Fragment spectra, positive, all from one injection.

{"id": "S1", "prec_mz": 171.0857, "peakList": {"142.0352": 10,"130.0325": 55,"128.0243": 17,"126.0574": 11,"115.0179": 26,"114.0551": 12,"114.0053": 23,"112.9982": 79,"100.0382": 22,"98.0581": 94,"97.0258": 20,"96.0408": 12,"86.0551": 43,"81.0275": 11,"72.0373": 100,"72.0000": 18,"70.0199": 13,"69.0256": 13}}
No confident formula. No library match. RT 52 s.

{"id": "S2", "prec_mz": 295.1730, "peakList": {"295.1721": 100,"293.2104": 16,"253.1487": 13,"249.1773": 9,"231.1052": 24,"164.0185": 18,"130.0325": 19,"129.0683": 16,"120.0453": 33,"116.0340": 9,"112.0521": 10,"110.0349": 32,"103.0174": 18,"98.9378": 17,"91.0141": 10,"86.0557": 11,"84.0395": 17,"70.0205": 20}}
Fragments with one fitting formula: 116.0340 C4H6NO3+. No confident formula. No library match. RT 222 s.

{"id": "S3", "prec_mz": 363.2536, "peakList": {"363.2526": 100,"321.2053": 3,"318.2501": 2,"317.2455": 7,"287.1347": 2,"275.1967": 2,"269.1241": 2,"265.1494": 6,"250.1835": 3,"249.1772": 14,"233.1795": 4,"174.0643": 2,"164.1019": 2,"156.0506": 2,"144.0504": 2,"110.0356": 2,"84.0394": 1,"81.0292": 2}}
Precursor loses C3H6 to 321.2053. Best ion formula, uncertain: C22H35O4+. RT 246 s.

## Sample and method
Organism: Paenibacillus
MS platform: impact HD
Preparation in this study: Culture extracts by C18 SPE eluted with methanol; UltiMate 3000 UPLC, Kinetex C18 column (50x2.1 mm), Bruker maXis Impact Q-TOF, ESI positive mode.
Run details: time: 96 h; material: bacterial culture extract; treatment: coffee extract; medium: BHI
Project: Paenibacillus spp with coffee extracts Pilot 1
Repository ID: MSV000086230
